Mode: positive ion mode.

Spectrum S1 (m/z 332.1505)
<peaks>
150.063: 11
149.060: 100 = C9H9O2+
105.034: 25 = C7H5O+
</peaks>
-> Likely Diethylene glycol dibenzoate, O=C(OCCOCCOC(=O)c1ccccc1)c1ccccc1 or a close isomer (C18H18O5, [M+NH4]+). Confidence 0.89. tR 340 s.
Chance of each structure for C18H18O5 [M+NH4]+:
  Diethylene glycol dibenzoate, O=C(OCCOCCOC(=O)c1ccccc1)c1ccccc1, p=0.49
  not listed, p=0.51

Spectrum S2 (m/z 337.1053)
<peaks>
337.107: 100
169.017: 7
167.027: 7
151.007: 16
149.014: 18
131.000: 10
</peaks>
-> The ion is C18H18NaO5+. This ion alone may not settle the call. tR 344 s.

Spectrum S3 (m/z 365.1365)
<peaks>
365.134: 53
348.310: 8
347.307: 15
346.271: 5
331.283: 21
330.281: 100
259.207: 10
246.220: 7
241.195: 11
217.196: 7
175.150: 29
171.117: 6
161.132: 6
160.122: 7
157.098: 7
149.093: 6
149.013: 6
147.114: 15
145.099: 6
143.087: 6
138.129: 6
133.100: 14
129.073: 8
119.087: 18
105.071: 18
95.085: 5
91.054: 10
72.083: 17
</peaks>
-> Low-mass fragments fit 171.117 C13H15+, 161.132 C12H17+, 95.085 C7H11+, 91.054 C7H7+. tR 348 s.

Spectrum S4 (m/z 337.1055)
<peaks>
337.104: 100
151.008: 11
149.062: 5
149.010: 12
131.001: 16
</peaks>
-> Ion formula probably C18H18NaO5+. This ion alone may not settle the call. tR 377 s.

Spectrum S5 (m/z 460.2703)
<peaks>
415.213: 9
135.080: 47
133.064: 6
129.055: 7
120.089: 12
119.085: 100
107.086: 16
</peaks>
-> Low-mass fragments fit 119.085 C9H11+, 107.086 C8H11+. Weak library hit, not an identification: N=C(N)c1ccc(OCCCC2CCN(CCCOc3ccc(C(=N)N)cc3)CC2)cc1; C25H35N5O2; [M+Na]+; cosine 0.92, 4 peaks. tR 380 s.

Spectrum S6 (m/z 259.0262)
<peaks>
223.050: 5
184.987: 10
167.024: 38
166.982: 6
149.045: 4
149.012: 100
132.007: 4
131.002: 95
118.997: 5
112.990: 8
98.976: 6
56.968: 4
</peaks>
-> Reads as metal adduct ion. Confidence 0.82. tR 405 s.

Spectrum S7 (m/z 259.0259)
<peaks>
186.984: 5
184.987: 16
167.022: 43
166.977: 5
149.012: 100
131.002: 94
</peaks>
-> Reads as metal adduct ion. Confidence 0.82. tR 435 s.

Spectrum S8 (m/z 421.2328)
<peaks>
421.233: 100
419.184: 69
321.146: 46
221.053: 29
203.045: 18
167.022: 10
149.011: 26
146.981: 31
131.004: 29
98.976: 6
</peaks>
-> The ion is C18H39NaO7P+. This scan alone may not settle the call. tR 440 s.

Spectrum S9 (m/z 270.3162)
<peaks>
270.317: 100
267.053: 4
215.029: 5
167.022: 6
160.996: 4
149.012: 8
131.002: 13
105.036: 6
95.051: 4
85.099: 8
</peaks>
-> Ion formula probably C18H40N+. tR 474 s.

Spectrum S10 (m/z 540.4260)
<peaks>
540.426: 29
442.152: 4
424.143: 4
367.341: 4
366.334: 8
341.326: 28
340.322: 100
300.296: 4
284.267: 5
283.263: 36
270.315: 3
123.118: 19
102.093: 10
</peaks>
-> Formula candidates: C31H58NO6+, score 0.32. tR 476 s.

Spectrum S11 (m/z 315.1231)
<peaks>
150.063: 14
149.060: 100 = C9H9O2+
149.031: 5
149.010: 3
106.039: 3
105.033: 43 = C7H5O+
</peaks>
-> Likely Diethylene glycol dibenzoate, O=C(OCCOCCOC(=O)c1ccccc1)c1ccccc1 or a close isomer (C18H18O5, [M+H]+). Confidence 0.89. tR 479 s.
Chance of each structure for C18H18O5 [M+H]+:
  Diethylene glycol dibenzoate, O=C(OCCOCCOC(=O)c1ccccc1)c1ccccc1, p=0.42
  not listed, p=0.58

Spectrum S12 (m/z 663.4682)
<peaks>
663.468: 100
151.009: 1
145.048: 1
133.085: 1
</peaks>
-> Ion formula probably C33H68NaO11+. This ion alone may not settle the call. tR 485 s.

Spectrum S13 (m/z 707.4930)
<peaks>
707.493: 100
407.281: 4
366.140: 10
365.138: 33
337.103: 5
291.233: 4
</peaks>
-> Ion formula probably C35H72NaO12+. This ion alone may not settle the call. tR 486 s.

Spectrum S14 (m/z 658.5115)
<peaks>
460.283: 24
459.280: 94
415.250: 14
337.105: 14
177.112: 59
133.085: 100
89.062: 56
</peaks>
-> Ion formula probably C33H72NO11+. This scan alone may not settle the call. tR 486 s.

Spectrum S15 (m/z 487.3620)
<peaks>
487.362: 100 = precursor
305.156: 1 = C12H26NaO7+
171.104: 2
153.094: 1
149.097: 4
149.059: 1
147.079: 1
134.105: 1
133.102: 12 = C10H13+
127.074: 1
111.083: 1
105.071: 1 = C8H9+
91.055: 1 = C7H7+
</peaks>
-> Likely formula C25H52O7 ([M+Na]+, ion C25H52NaO7+). This ion alone may not settle the call. Confidence 0.72. tR 490 s.

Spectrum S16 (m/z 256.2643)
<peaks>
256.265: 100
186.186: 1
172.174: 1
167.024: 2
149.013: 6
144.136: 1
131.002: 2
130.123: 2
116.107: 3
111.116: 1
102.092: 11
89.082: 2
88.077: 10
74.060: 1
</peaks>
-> Likely formula C16H33NO ([M+H]+, ion C16H34NO+). tR 500 s.

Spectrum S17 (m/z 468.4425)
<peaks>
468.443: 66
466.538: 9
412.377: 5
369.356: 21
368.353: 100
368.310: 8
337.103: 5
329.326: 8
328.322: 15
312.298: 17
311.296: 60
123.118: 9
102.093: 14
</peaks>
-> Formula candidates: C29H58NO3+, score 0.74. Top candidate: [M+H]+ of C29H57NO3. Assuming C29H58NO3+: assigned ions: 412.377 C25H50NO3+, 368.353 C23H46NO2+, 328.322 C20H42NO2+, 311.296 C20H39O2+. tR 510 s.

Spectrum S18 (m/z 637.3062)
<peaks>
637.307: 40 = precursor
583.244: 4
582.246: 38
581.245: 100 = C29H43O8P2+ loss of C4H8
526.185: 16
525.182: 31 = C25H35O8P2+
470.121: 6
469.118: 10 = C21H27O8P2+
394.090: 7
393.089: 37 = C15H23O8P2+
338.031: 6
337.104: 4
337.025: 28
147.121: 5
</peaks>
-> Ion formula probably C33H51O8P2+. Confidence 0.58. tR 528 s.
Chance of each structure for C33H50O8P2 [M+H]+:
  CC(C)(C)c1ccc(OP2(=O)OCC3(CO2)COP(=O)(Oc2ccc(C(C)(C)C)cc2C(C)(C)C)OC3)c(C(C)(C)C)c1, p=0.47
  not listed, p=0.53

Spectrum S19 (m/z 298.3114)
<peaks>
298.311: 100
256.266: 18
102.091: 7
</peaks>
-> The ion is C19H40NO+. This scan alone may not settle the call. tR 557 s.

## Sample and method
Source given for the study: food metagenome
Acquired on: maXis
This injection: material: food and beverage; method: C18 RP-UHPLC, Bruker maXis Impact Q-TOF, positive mode LC-MS/MS; extract: ethanol
Data set: Global Foodomics dataset 3500
Tags: food
MassIVE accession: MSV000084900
